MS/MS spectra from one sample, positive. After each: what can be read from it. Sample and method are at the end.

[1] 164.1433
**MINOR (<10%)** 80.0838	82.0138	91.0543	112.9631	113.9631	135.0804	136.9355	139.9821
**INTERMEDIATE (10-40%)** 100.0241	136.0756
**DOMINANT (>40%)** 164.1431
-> Ion formula C11H18N+; adduct and structure open. This scan alone may not settle the call. It comes off at 215 s.

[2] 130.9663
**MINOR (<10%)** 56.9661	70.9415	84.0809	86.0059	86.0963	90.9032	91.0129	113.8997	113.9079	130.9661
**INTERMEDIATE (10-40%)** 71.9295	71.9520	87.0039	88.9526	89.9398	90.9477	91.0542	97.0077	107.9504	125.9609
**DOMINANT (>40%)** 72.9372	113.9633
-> Likely inorganic or metal-containing ion. It comes off at 215 s.

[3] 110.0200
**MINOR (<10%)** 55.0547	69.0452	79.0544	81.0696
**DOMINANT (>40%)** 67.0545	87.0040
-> Likely magnesium adduct ion: MgC2H4N3O+. This scan alone may not settle the call. It comes off at 215 s.

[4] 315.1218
**MINOR (<10%)** 105.0700 [C8H9+]	165.0543 [C9H9O3+ loss of C9H10O2]	315.1223 [C18H19O5+ (precursor)]
**INTERMEDIATE (10-40%)** 107.0492 [C7H7O+]	123.0438 [C7H7O2+ loss of C11H12O3]	279.1014 [C18H15O3+ loss of 2 H2O]	297.1117 [C18H17O4+ loss of H2O]
**DOMINANT (>40%)** 133.0646 [C9H9O+ loss of C9H10O4]
-> Tentatively 6-Hydroxyenterolactone, O=C1OCC(Cc2cccc(O)c2)C1Cc1cc(O)ccc1O or a related isomer (C18H18O5, [M+H]+). It comes off at 216 s.
Candidates for C18H18O5 [M+H]+, with the chance of each: 5-Hydroxyenterolactone, O=C1OCC(Cc2cccc(O)c2)C1Cc1cc(O)cc(O)c1, p=0.26; 4'-Hydroxyenterolactone, O=C1OCC(Cc2ccc(O)c(O)c2)C1Cc1cccc(O)c1, p=0.10; 4-Hydroxyenterolactone, O=C1OCC(Cc2cccc(O)c2)C1Cc1ccc(O)c(O)c1, p=0.08; 6'-Hydroxyenterolactone, O=C1OCC(Cc2cc(O)ccc2O)C1Cc1cccc(O)c1, p=0.04; 6-Hydroxyenterolactone, O=C1OCC(Cc2cccc(O)c2)C1Cc1cc(O)ccc1O, p=0.04; not listed, p=0.48

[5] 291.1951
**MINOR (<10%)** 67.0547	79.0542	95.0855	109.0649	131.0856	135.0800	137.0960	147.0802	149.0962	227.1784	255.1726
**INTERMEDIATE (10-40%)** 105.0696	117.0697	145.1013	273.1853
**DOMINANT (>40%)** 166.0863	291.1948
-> Ion formula C18H27O3+; adduct and structure open. It comes off at 217 s.

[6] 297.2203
**MINOR (<10%)** 52.0678	52.0779	68.9221	81.0699 [C6H9+]	93.0697 [C7H9+]	109.1009 [C8H13+ loss of C13H16O]	121.1015 [C9H13+ loss of C12H16O]	131.8351	143.0858 [C11H11+ loss of C10H18O]	171.1168 [C13H15+ loss of C8H14O]	204.9331	219.8664	253.1945 [C19H25+ loss of C2H4O]	287.1805
**INTERMEDIATE (10-40%)** 85.0647 [C5H9O+]	157.1008 [C12H13+ loss of C9H16O]	159.1167 [C12H15+ loss of C9H14O]	223.1480 [C17H19+ loss of C4H10O]	239.1791 [C18H23+ loss of C3H6O]	250.9384	279.2118
**DOMINANT (>40%)** 133.0648 [C9H9O+ loss of C12H20]	232.9288	297.2210 [C21H29O+ (precursor)]
-> Tentative composition C21H29O+. It comes off at 220 s.

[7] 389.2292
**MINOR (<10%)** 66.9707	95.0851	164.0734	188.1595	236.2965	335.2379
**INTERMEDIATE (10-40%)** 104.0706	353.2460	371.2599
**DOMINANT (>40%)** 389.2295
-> Tentative composition C21H34NaO5+. This scan alone may not settle the call. It comes off at 220 s.

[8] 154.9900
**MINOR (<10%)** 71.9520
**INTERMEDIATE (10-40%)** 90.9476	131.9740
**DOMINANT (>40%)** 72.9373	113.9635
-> Likely inorganic or metal-containing ion. It comes off at 221 s.

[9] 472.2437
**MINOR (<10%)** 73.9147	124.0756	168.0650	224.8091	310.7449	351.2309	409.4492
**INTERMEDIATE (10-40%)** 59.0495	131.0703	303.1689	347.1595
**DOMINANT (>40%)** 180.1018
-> Low-mass fragments fit 131.0703 C6H11O3+, 124.0756 C7H10NO+, 59.0495 C3H7O+. Ranked ion formulas (unconfirmed): C25H34N3O6+ (score 0.44, explains 82%). It comes off at 226 s.

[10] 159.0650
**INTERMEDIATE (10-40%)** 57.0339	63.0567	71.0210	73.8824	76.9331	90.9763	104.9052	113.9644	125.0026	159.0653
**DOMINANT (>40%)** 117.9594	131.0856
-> Likely inorganic or metal-containing ion. This scan alone may not settle the call. It comes off at 230 s.

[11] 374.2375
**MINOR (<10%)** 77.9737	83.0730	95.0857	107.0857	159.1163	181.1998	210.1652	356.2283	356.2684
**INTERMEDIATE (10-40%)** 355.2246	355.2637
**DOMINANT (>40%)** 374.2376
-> Ion formula C21H34NaO4+; adduct and structure open. What was isolated is the M+1 isotope of that ion. It comes off at 233 s.

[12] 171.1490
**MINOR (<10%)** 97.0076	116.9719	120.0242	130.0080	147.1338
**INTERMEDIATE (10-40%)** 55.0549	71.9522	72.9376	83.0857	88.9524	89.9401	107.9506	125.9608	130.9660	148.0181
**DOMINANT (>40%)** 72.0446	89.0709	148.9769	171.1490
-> Tentative composition C9H19N2O+. It comes off at 236 s.

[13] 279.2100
**MINOR (<10%)** 60.9915	67.0547 [C5H7+]	81.0701 [C6H9+ loss of C15H18]	127.9933	197.1315 [C15H17+ loss of C6H10]	227.9696	274.1047
**INTERMEDIATE (10-40%)** 80.9482	95.0858 [C7H11+ loss of C14H16]	171.1168 [C13H15+ loss of C8H12]	223.1486 [C17H19+ loss of C4H8]
**DOMINANT (>40%)** 279.2091 [C21H27+ (precursor)]
-> Tentative composition C21H27+. This scan alone may not settle the call. It comes off at 242 s.

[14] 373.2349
**MINOR (<10%)** 55.9880	63.9950 [C4O+•]	93.0697 [C7H9+]	95.0854 [C7H11+]	107.0851 [C8H11+]	109.1010 [C8H13+]	112.9889	119.0851 [C9H11+]	133.1005 [C10H13+]	145.1011 [C11H13+]	159.1169 [C12H15+]	162.1124
**INTERMEDIATE (10-40%)** 355.2625
**DOMINANT (>40%)** 373.2343 [C21H34NaO4+ (precursor)]
-> Tentative composition C21H34NaO4+. This scan alone may not settle the call. It comes off at 246 s.

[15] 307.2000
**MINOR (<10%)** 126.0911 [C7H12NO+ loss of C10H15NO2]
**INTERMEDIATE (10-40%)** 122.0964 [C8H12N+ loss of C9H15NO3]	164.1071 [C10H14NO+ loss of C7H13NO2]	247.1801 [C15H23N2O+ loss of C2H4O2]
**DOMINANT (>40%)** 182.1173 [C10H16NO2+ loss of C7H11NO]
-> Tentative composition C17H27N2O3+. It comes off at 246 s.

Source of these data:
Sample origin: Rattus
MS platform: Q Exactive
Study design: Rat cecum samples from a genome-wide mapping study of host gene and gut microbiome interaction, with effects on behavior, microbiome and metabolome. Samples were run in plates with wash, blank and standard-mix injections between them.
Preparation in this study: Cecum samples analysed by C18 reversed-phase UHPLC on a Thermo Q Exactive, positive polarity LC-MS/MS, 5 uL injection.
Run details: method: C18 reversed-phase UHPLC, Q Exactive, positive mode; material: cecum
Dataset: SEED - Rat Cecum
MassIVE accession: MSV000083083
